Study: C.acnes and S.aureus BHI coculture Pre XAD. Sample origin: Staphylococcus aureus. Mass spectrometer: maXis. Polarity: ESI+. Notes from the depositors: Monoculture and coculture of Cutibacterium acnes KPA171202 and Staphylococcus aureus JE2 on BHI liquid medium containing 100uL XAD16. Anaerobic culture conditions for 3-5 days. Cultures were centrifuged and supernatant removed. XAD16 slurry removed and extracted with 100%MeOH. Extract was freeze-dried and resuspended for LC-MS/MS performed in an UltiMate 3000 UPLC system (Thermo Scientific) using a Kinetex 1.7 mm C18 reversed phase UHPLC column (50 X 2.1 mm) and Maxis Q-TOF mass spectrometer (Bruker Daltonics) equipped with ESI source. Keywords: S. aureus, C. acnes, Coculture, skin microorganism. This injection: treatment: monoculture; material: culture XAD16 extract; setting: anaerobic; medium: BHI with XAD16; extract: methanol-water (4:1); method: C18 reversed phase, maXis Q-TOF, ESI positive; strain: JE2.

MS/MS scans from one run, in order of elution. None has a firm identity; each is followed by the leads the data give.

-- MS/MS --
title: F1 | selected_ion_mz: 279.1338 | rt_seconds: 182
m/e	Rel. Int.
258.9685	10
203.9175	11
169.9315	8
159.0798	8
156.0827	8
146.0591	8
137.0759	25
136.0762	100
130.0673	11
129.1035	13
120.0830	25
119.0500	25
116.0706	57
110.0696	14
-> C14H19N2O4+; most likely C14H18N2O4 as [M+H]+. No structure assigned. Class: Carboxylic acids and derivatives. Estimated probability 0.86.
Chance of each structure for C14H18N2O4 [M+H]+: 0.14 tyrosyl-proline, NC(Cc1ccc(O)cc1)C(=O)N1CCCC1C(=O)O | 0.03 C=CCC(NC(=O)C(N)Cc1ccc(O)cc1)C(=O)O | 0.83 something else
Annotated peaks: 159.0798 C11H11O+ | 146.0591 C9H8NO+ | 136.0762 C8H10NO+ | 119.0500 C8H7O+ | 116.0706 C5H10NO2+

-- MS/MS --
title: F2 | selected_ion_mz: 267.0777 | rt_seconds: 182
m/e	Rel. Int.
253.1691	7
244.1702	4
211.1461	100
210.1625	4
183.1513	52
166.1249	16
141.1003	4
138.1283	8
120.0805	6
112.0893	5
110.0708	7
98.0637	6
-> Composition C10H16N2NaO3S+; not identified further. This ion alone may not settle the call. Some main peaks are unassigned, so the spectrum may be mixed.

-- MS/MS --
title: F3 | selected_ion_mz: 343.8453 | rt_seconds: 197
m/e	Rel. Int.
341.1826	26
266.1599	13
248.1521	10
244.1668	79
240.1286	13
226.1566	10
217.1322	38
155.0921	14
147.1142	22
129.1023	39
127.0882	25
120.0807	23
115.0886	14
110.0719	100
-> Small ions: 129.1023 C6H13N2O+, 120.0807 C8H10N+.

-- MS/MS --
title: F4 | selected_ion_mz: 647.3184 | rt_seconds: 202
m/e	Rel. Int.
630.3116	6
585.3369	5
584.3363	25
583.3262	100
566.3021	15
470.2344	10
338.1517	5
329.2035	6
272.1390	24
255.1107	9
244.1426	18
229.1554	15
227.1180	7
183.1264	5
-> Best ion formula, uncertain: C26H47N8O9S+. This scan alone may not settle the call.

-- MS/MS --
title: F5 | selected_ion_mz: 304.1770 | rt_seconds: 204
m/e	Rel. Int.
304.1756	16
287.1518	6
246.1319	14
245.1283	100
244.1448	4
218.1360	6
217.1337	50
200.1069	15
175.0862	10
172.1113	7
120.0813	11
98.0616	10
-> Likely N=C(N)NCCCC1NC(=O)C(Cc2ccccc2)NC1=O or a close isomer (C15H21N5O2, [M+H]+). Class: Carboxylic acids and derivatives. Estimated probability 0.74.
Chance of each structure for C15H21N5O2 [M+H]+: 0.74 N=C(N)NCCCC1NC(=O)C(Cc2ccccc2)NC1=O | 0.26 something else
Annotated peaks: 304.1756 precursor | 245.1283 C14H17N2O2+ loss of CH5N3 | 244.1448 C14H18N3O+ loss of CH4N2O | 217.1337 C13H17N2O+ loss of C2H5N3O | 200.1069 C13H14NO+ | 175.0862 C10H11N2O+ | 172.1113 C12H14N+ | 120.0813 C8H10N+

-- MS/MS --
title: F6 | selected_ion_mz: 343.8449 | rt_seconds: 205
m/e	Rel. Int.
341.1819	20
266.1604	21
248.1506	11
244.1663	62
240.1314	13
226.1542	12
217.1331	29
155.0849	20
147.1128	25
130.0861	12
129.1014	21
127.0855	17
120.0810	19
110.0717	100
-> Small ions: 130.0861 C6H12NO2+, 120.0810 C8H10N+.

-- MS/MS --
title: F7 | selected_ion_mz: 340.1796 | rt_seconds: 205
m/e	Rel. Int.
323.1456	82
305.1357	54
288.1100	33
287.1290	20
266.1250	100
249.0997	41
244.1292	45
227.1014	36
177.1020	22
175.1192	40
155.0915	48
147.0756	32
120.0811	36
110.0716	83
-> Small ions: 120.0811 C8H10N+.

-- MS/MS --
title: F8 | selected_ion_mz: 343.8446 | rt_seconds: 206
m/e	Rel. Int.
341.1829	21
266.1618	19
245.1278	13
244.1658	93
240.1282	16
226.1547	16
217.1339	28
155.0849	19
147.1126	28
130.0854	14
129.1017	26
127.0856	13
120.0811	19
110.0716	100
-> Small ions: 120.0811 C8H10N+.

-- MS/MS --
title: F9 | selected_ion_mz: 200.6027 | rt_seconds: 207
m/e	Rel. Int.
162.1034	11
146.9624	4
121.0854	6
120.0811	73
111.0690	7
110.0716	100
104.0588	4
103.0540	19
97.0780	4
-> Unassigned.

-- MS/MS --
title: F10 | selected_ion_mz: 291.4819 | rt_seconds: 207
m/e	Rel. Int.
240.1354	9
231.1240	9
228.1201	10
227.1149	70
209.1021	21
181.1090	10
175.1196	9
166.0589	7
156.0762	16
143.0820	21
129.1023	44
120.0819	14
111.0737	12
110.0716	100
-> No annotation.

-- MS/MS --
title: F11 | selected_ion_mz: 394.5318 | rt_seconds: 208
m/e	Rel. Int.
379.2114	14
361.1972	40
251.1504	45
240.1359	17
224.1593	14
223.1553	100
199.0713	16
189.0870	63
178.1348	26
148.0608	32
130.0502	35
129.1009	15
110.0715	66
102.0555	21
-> Small ions: 130.0502 C5H8NO3+, 102.0555 C4H8NO2+.

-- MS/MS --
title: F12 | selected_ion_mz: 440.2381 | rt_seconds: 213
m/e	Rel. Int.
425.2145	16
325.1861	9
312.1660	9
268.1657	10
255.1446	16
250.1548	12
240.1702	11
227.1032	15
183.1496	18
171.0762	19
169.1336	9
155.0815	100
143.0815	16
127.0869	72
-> Formula candidates: C21H34N3O7+, score 0.20. Small ions: 171.0762 C7H11N2O3+, 169.1336 C9H17N2O+, 155.0815 C7H11N2O2+, 143.0815 C6H11N2O2+, 127.0869 C6H11N2O+.

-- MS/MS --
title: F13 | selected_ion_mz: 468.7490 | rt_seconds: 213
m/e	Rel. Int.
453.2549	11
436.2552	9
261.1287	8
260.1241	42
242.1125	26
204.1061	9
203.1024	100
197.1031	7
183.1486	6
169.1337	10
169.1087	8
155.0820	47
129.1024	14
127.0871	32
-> Small ions: 169.1337 C9H17N2O+, 129.1024 C6H13N2O+, 127.0871 C6H11N2O+.

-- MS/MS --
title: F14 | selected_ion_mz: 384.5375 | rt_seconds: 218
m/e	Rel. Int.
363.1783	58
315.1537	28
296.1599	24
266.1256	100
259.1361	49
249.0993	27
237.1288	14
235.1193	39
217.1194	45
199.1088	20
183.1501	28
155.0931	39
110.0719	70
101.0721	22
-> Unassigned.

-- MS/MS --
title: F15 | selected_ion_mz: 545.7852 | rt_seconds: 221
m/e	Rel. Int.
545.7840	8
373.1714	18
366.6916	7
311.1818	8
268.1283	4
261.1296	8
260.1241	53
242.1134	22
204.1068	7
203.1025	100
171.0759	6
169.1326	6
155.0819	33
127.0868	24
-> Small ions: 171.0759 C7H11N2O3+, 127.0868 C6H11N2O+.

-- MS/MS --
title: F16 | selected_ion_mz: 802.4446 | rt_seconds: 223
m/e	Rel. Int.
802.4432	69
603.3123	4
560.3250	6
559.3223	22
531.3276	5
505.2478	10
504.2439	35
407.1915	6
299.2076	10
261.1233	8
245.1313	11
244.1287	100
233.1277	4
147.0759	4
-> [M+H]+ of C38H59N9O10; a weak lead is CC(NC(=O)C(N)CCCCN)C(=O)NC(C(=O)N1CCCC1C(=O)NC(Cc1ccc(O)cc1)C(=O)N1CCCC1C(=O)NC(CCC(N)=O)C(=O)O)C(C)C or something close to it. Class: Carboxylic acids and derivatives. Estimated probability 0.52.
Chance of each structure for C38H59N9O10 [M+H]+: 0.52 CC(NC(=O)C(N)CCCCN)C(=O)NC(C(=O)N1CCCC1C(=O)NC(Cc1ccc(O)cc1)C(=O)N1CCCC1C(=O)NC(CCC(N)=O)C(=O)O)C(C)C | 0.04 CC(N)C(=O)NC(CCCCN)C(=O)NC(C(=O)N1CCCC1C(=O)NC(Cc1ccc(O)cc1)C(=O)N1CCCC1C(=O)NC(CCC(N)=O)C(=O)O)C(C)C (in silico) | 0.44 something else
Annotated peaks: 802.4432 precursor | 504.2439 C24H34N5O7+ | 299.2076 C14H27N4O3+ | 261.1233 C14H17N2O3+ | 244.1287 C10H18N3O4+ | 233.1277 C13H17N2O2+ | 147.0759 C5H11N2O3+

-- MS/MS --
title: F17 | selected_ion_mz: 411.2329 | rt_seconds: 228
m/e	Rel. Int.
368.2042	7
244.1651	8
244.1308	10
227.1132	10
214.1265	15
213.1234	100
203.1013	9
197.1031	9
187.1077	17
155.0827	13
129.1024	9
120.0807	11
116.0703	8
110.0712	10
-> Formula candidates: C17H28N10NaO+, score 0.26. Small ions: 129.1024 C6H13N2O+, 120.0807 C8H10N+, 116.0703 C5H10NO2+, 110.0712 C5H8N3+.

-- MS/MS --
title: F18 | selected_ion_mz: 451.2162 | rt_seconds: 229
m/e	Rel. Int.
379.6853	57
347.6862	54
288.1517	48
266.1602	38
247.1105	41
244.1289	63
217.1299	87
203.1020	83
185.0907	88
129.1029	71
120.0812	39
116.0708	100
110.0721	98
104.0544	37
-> Small ions: 129.1029 C6H13N2O+, 120.0812 C8H10N+, 116.0708 C5H10NO2+.

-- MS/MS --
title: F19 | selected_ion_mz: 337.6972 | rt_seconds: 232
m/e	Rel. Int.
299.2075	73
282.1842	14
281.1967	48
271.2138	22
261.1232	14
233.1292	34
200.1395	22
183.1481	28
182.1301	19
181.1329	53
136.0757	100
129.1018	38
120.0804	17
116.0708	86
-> Small ions: 136.0757 C8H10NO+, 120.0804 C8H10N+, 116.0708 C5H10NO2+.

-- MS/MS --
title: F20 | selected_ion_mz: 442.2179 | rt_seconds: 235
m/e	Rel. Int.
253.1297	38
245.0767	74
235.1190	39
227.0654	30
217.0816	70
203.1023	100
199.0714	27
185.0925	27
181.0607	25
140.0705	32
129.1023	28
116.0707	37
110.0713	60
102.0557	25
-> Formula candidates: C20H32N3O8+, score 0.30. Small ions: 140.0705 C7H10NO2+, 129.1023 C6H13N2O+, 116.0707 C5H10NO2+, 102.0557 C4H8NO2+.

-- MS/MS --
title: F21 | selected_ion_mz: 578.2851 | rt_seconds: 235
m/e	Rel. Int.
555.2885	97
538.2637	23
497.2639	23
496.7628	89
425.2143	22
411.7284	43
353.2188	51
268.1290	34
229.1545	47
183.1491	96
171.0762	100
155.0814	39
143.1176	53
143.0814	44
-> C24H44N5O9S+; most likely C24H43N5O9S as [M+H]+. No structure assigned. This scan alone may not settle the call. Estimated probability 0.80.
Annotated peaks: 538.2637 C22H42N4O9S+• | 497.2639 C20H41N4O8S+ loss of C4H3NO | 425.2143 C20H31N3O7+• | 353.2188 C17H29N4O4+ | 268.1290 C12H18N3O4+ | 229.1545 C11H21N2O3+ | 183.1491 C10H19N2O+ | 171.0762 C7H11N2O3+ | 155.0814 C7H11N2O2+ | 143.1176 C7H15N2O+ | 143.0814 C6H11N2O2+

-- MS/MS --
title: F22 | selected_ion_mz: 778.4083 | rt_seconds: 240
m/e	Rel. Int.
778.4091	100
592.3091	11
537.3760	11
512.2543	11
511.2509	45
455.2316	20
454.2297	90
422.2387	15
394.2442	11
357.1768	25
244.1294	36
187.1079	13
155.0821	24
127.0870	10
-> C35H56N9O11+; most likely C35H55N9O11 as [M+H]+. No structure assigned. Estimated probability 0.71.
Chance of each structure for C35H55N9O11 [M+H]+: 0.11 CC(C)CC(NC(=O)C1CCCN1C(=O)CN)C(=O)NCC(=O)N1CCCC1C(=O)N1CC(O)CC1C(=O)NCC(=O)N1CCCC1C(=O)NC(C)C(=O)O (in silico) | 0.89 something else
Annotated peaks: 778.4091 precursor | 187.1079 C8H15N2O3+ | 155.0821 C7H11N2O2+ | 127.0870 C6H11N2O+

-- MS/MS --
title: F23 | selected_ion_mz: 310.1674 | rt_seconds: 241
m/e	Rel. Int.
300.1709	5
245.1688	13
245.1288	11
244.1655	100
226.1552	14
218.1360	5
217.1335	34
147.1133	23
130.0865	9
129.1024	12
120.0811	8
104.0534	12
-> Small ions: 130.0865 C6H12NO2+, 129.1024 C6H13N2O+, 120.0811 C8H10N+.

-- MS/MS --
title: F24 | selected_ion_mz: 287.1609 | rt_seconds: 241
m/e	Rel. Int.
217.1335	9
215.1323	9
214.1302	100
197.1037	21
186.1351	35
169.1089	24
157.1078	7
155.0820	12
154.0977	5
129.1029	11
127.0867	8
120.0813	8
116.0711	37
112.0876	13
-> Formula candidates: C13H23N2O5+, score 0.13. Small ions: 157.1078 C6H13N4O+, 129.1029 C6H13N2O+, 127.0867 C6H11N2O+, 120.0813 C8H10N+, 116.0711 C5H10NO2+.

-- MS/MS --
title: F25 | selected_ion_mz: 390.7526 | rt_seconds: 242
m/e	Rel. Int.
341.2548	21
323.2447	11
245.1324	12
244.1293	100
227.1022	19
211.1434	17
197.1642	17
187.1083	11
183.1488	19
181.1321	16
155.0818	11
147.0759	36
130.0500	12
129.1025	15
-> Small ions: 147.0759 C5H11N2O3+, 130.0500 C5H8NO3+, 129.1025 C6H13N2O+.

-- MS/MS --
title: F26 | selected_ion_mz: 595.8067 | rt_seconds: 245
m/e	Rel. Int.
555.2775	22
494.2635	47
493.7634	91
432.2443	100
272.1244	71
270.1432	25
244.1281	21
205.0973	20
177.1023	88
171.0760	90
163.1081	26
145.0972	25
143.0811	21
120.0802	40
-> Small ions: 171.0760 C7H11N2O3+, 145.0972 C6H13N2O2+, 143.0811 C6H11N2O2+, 120.0802 C8H10N+.

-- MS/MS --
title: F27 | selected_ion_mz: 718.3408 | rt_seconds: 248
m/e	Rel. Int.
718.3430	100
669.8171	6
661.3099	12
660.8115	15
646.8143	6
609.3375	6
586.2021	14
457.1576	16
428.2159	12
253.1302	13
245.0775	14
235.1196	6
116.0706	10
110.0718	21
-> Small ions: 116.0706 C5H10NO2+.

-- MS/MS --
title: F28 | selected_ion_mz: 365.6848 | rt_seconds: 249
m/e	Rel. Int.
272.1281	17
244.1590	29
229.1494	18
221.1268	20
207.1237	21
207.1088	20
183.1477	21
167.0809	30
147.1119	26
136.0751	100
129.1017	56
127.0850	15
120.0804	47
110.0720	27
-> Small ions: 147.1119 C6H15N2O2+, 120.0804 C8H10N+.

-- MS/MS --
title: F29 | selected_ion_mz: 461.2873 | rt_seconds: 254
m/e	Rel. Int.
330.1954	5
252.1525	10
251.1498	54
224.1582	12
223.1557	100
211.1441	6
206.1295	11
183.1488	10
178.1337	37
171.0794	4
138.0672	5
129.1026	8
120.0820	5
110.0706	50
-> Small ions: 129.1026 C6H13N2O+, 110.0706 C5H8N3+.
